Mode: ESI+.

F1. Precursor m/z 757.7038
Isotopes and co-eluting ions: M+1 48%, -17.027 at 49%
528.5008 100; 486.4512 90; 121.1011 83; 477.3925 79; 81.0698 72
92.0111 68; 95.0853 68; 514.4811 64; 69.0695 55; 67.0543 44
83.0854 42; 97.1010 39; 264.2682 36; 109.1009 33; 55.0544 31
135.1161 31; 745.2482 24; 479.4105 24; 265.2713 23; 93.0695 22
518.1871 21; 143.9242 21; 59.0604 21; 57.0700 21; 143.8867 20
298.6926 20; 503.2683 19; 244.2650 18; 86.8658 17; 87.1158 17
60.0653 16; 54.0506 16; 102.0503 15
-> Fragments with one fitting formula: 121.1011 C9H13+, 109.1009 C8H13+, 97.1010 C7H13+, 95.0853 C7H11+, 83.0854 C6H11+, 81.0698 C6H9+, 69.0695 C5H9+, 67.0543 C5H7+. No confident formula. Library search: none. Retention time: 1389 s. Energy setting: 30.

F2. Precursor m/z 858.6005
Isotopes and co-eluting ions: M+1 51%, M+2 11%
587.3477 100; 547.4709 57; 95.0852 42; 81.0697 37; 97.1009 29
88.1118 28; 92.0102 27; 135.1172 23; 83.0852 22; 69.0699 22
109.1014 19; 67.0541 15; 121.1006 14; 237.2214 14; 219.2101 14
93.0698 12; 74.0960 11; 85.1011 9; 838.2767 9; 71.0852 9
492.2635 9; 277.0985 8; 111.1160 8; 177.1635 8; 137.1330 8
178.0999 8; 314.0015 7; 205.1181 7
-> Ion formula probably C50H85NO8P+. This spectrum alone may not be enough to confirm it. Estimated probability 0.82. Retention time: 1392 s. Energy setting: 30.

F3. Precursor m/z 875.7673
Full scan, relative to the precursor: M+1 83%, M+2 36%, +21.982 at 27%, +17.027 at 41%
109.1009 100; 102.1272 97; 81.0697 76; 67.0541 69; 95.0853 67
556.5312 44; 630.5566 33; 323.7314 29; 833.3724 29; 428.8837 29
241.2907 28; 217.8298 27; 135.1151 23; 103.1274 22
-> Fragments with one fitting formula: 109.1009 C8H13+, 102.1272 C6H16N+, 95.0853 C7H11+, 81.0697 C6H9+, 67.0541 C5H7+. No confident formula. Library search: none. Retention time: 1392 s. Energy setting: 30.

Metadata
Organism or sample type: Mus musculus
Acquired on: Thermo Q Exactive Orbitrap
Preparation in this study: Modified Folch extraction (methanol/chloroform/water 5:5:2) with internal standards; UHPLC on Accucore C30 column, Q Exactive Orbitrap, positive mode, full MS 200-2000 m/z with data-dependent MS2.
This injection: time: 96 h; genotype: Bckdha knockout; dose: 100 uM; cobalamin: 500 nM; material: differentiated adipocytes (cultured cells); strain: 3T3-L1; treatment: iso-FA 16:0[D7] tracer
Project: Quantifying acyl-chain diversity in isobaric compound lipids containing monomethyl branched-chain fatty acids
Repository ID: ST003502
